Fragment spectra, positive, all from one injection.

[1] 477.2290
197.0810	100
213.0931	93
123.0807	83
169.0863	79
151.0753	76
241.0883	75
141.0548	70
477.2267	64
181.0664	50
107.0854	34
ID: Low-mass fragments fit 141.0548 C7H9O3+, 123.0807 C8H11O+, 107.0854 C8H11+. No confident formula. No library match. Retention 9.4 min.

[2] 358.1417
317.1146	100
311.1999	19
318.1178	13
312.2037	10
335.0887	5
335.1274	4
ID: Ranked ion formulas (unconfirmed): C16H25NO6P+ (score 0.12, explains 35%). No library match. Retention 11.3 min.

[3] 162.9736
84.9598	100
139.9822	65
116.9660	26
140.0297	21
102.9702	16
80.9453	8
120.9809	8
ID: Likely calcium adduct ion: CaC3H7O3S+. Confidence 0.65. Retention 10.3 min.

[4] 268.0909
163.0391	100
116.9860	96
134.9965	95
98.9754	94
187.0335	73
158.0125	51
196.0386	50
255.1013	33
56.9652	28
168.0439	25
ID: No confident formula. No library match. Retention 11.5 min.

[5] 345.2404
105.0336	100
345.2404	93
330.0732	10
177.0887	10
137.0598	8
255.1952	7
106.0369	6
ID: Ranked ion formulas (unconfirmed): C20H34NaO3+ (score 0.31, explains 71%). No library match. Retention 9.6 min.

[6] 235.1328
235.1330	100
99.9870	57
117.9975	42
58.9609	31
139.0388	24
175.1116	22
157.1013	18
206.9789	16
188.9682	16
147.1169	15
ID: Composition C14H19O3+; not identified further. Confidence 0.91. Retention 9.8 min.
Peak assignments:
235.1330: C14H19O3+ (precursor)
175.1116: C12H15O+ loss of C2H4O2
157.1013: C12H13+ loss of C2H6O3
147.1169: C11H15+ loss of C3H4O3
139.0388: C7H7O3+ loss of C7H12
Ranked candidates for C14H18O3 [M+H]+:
COC(=O)C1=CC(=O)C2(C)CCC=C(C)C2C1: 12%
something else: 88%

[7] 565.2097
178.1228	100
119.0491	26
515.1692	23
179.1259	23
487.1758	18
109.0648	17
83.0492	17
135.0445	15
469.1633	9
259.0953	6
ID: Low-mass fragments fit 109.0648 C7H9O+, 83.0492 C5H7O+. No confident formula. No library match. Retention 10.8 min.

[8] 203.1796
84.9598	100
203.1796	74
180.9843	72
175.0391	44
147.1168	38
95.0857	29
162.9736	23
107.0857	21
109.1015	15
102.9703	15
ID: Composition C15H23+; not identified further. Retention 9.2 min.

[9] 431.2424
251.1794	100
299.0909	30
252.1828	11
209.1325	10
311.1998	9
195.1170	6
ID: Best ion formula, uncertain: C25H35O6+. This ion alone may not settle the call. Confidence 0.54. Retention 11.3 min.
Peak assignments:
311.1998: C21H27O2+
251.1794: C19H23+
209.1325: C16H17+
195.1170: C15H15+

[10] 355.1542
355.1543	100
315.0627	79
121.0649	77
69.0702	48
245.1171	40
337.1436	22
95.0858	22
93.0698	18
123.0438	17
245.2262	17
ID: Best ion formula, uncertain: C21H23O5+. Confidence 0.90. Retention 10.1 min.
Peak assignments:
355.1543: C21H23O5+ (precursor)
337.1436: C21H21O4+ loss of H2O
245.1171: C15H17O3+
123.0438: C7H7O2+
121.0649: C8H9O+
95.0858: C7H11+
93.0698: C7H9+
69.0702: C5H9+

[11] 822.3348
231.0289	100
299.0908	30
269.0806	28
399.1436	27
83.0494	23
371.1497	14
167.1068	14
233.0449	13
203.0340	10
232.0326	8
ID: Low-mass fragments fit 83.0494 C5H7O+. No confident formula. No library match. Retention 9.0 min.

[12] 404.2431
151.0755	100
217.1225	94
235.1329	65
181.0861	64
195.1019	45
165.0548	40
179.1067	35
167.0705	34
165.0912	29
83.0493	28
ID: Best ion formula, uncertain: C23H34NO5+. Confidence 0.80. Retention 10.7 min.
Peak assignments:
235.1329: C14H19O3+
217.1225: C14H17O2+
195.1019: C11H15O3+
181.0861: C10H13O3+
179.1067: C11H15O2+
167.0705: C9H11O3+
165.0912: C10H13O2+
165.0548: C9H9O3+
151.0755: C9H11O2+
83.0493: C5H7O+

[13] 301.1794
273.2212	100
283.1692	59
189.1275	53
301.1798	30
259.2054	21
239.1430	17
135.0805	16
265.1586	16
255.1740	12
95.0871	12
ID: Composition C19H25O3+; not identified further. Confidence 1.00. Retention 9.6 min.
Peak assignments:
301.1798: C19H25O3+ (precursor)
283.1692: C19H23O2+ loss of H2O
265.1586: C19H21O+ loss of 2 H2O
255.1740: C18H23O+ loss of CH2O2
239.1430: C17H19O+ loss of C2H6O2
189.1275: C13H17O+
135.0805: C9H11O+

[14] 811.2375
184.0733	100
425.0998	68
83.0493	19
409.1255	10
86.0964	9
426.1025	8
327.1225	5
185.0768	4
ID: Low-mass fragments fit 86.0964 C5H12N+, 83.0493 C5H7O+. No confident formula. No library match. Retention 10.9 min.

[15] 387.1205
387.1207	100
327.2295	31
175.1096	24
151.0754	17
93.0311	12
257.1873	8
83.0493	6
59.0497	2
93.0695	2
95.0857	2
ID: Low-mass fragments fit 95.0857 C7H11+, 93.0695 C7H9+, 83.0493 C5H7O+, 59.0497 C3H7O+. No confident formula. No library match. Retention 10.9 min.

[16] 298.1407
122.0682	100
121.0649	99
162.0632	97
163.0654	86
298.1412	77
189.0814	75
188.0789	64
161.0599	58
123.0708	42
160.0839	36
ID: Low-mass fragments fit 121.0649 C8H9O+. Ranked ion formulas (unconfirmed): C13H20N3O5+ (score 0.22, explains 67%). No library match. Retention 11.0 min.

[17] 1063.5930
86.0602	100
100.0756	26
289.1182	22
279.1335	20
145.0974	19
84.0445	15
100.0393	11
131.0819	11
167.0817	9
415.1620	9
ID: C51H83N8O16+; most likely C51H82N8O16 as [M+H]+. No structure assigned. Class: Carboxylic acids and derivatives. Confidence 0.77. Retention 9.4 min.
Peak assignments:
289.1182: C15H17N2O4+
279.1335: C14H19N2O4+
167.0817: C8H11N2O2+
145.0974: C6H13N2O2+
131.0819: C5H11N2O2+
100.0756: C5H10NO+
100.0393: C4H6NO2+
86.0602: C4H8NO+
84.0445: C4H6NO+
Ranked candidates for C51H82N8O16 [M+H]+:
Pneumocandin A1, CCC(C)CC(C)CCCCCCCCC(=O)NC1CC(O)C(O)NC(=O)C2C(O)C(C)CN2C(=O)C(C(O)CC(N)=O)NC(=O)C(CC(O)c2ccc(O)cc2)NC(=O)C2CC(O)CN2C(=O)C(C(C)O)NC1=O: 21%
CCC(C)CC(C)CCCCCCCCC(=O)NC1CC(O)C(O)N=C(O)C2C(O)C(C)CN2C(=O)C(C(O)CC(N)=O)N=C(O)C(C(O)Cc2ccc(O)cc2)N=C(O)C2CC(O)CN2C(=O)C(C(C)O)N=C1O (in silico): 4%
something else: 75%

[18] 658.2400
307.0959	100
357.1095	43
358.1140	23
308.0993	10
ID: Ranked ion formulas (unconfirmed): C35H36N3O10+ (score 0.13, explains 96%). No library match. Retention 10.3 min.

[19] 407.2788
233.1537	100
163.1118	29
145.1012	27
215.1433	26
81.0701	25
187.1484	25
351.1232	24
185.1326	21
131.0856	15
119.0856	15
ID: Best ion formula, uncertain: C24H39O5+. Confidence 0.80. Retention 11.3 min.
Peak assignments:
233.1537: C15H21O2+
215.1433: C15H19O+
187.1484: C14H19+
185.1326: C14H17+
163.1118: C11H15O+
145.1012: C11H13+
131.0856: C10H11+
119.0856: C9H11+
81.0701: C6H9+

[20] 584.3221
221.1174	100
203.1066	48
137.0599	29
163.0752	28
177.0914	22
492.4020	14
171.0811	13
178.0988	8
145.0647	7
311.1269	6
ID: Ranked ion formulas (unconfirmed): C33H46NO8+ (score 0.77, explains 92%). Assuming C33H46NO8+: fragment formulas: 311.1269 C19H19O4+, 221.1174 C13H17O3+, 203.1066 C13H15O2+, 177.0914 C11H13O2+, 171.0811 C12H11O+, 163.0752 C10H11O2+, 145.0647 C10H9O+, 137.0599 C8H9O2+. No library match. Retention 10.3 min.

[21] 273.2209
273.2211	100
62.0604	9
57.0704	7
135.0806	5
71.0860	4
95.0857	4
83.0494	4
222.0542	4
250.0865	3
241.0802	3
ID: Best ion formula, uncertain: C19H29O+. Confidence 0.80. Retention 9.6 min.
Peak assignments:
273.2211: C19H29O+ (precursor)
135.0806: C9H11O+
95.0857: C7H11+
83.0494: C5H7O+
71.0860: C5H11+
57.0704: C4H9+

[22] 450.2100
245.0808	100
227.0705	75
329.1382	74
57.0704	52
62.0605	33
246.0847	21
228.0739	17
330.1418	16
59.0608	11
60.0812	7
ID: Low-mass fragments fit 62.0605 C2H8NO+, 60.0812 C3H10N+, 59.0608 C2H7N2+, 57.0704 C4H9+. No confident formula. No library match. Retention 11.4 min.

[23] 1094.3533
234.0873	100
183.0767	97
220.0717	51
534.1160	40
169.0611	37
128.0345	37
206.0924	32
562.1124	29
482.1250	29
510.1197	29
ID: Likely Berninamycin C, C=C(NC(=O)c1ccc2c(n1)-c1coc(n1)C(=C)NC(=O)C(=C)NC(=O)c1nc(oc1C)C(=C)NC(=O)C(C(C)(C)O)NC(=O)C(=C)NC(=O)c1nc(oc1C)C(=CC)NC(=O)C(C(C)O)NC(=O)c1csc-2n1)C(N)=O or a close isomer (C48H48N14O14S, [M+NH4]+). Class: Carboxylic acids and derivatives. Confidence 0.75. Retention 9.2 min.
Peak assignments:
169.0611: C7H9N2O3+
128.0345: C5H6NO3+
Ranked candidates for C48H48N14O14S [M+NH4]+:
Berninamycin C, C=C(NC(=O)c1ccc2c(n1)-c1coc(n1)C(=C)NC(=O)C(=C)NC(=O)c1nc(oc1C)C(=C)NC(=O)C(C(C)(C)O)NC(=O)C(=C)NC(=O)c1nc(oc1C)C(=CC)NC(=O)C(C(C)O)NC(=O)c1csc-2n1)C(N)=O: 27%
something else: 73%

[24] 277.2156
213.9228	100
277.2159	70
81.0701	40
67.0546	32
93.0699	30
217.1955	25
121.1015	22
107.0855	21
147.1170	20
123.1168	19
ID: Composition C18H29O2+; not identified further. Confidence 0.90. Retention 10.4 min.
Peak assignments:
277.2159: C18H29O2+ (precursor)
217.1955: C16H25+ loss of C2H4O2
147.1170: C11H15+
123.1168: C9H15+
121.1015: C9H13+
107.0855: C8H11+
93.0699: C7H9+
81.0701: C6H9+
67.0546: C5H7+

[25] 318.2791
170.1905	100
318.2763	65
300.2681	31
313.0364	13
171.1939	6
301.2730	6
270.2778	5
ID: Precursor loses H2O to 300.2681. Ranked ion formulas (unconfirmed): C21H36NO+ (score 0.96, explains 59%). If right, neutral C21H35NO, [M+H]+. Assuming C21H36NO+: fragment formulas: 300.2681 C21H34N+, 170.1905 C11H24N+. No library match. Retention 9.1 min.

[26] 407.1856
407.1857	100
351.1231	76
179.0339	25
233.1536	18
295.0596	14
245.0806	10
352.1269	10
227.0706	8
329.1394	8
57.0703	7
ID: C25H27O5+; most likely C25H26O5 as [M+H]+. No structure assigned. Confidence 0.90. Retention 11.3 min.
Peak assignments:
407.1857: C25H27O5+ (precursor)
351.1231: C21H19O5+ loss of C4H8
329.1394: C19H21O5+ loss of C6H6
295.0596: C17H11O5+
245.0806: C14H13O4+
233.1536: C15H21O2+
227.0706: C14H11O3+
179.0339: C9H7O4+
57.0703: C4H9+

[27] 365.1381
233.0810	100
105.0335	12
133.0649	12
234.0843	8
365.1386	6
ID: Ranked ion formulas (unconfirmed): C22H21O5+ (score 0.79, explains 90%); C14H25N2O7S+ (score 0.20, explains 100%). Assuming C22H21O5+: fragments: 233.0810 C13H13O4+, 133.0649 C9H9O+, 105.0335 C7H5O+. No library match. Retention 10.9 min.

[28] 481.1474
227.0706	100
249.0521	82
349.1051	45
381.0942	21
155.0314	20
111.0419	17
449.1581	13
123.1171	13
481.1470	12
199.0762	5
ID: Precursor loses C5H8O4 to 349.1051. Low-mass fragments fit 123.1171 C9H15+. No confident formula. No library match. Retention 9.8 min.

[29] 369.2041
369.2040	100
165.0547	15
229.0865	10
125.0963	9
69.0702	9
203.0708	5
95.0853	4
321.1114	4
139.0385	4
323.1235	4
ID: Best ion formula, uncertain: C21H30NaO4+. Confidence 0.71. Retention 10.5 min.
Peak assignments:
369.2040: C21H30NaO4+ (precursor)
229.0865: C14H13O3+
203.0708: C12H11O3+
165.0547: C9H9O3+
139.0385: C7H7O3+
125.0963: C8H13O+
95.0853: C7H11+
69.0702: C5H9+
Ranked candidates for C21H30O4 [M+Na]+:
Algestone, CC(=O)C1(O)C(O)CC2C3CCC4=CC(=O)CCC4(C)C3CCC21C: 23%
something else: 77%

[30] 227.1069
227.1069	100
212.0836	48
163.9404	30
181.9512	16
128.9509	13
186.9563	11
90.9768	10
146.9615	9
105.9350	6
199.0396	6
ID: Best ion formula, uncertain: C15H15O2+. Retention 9.0 min.

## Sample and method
Instrument: Q-Exactive plus
Method: MS1 resolution 35K, TOP4
Dose: concentration level 1
Run type: standard
Material: NIH standard mixture
Title: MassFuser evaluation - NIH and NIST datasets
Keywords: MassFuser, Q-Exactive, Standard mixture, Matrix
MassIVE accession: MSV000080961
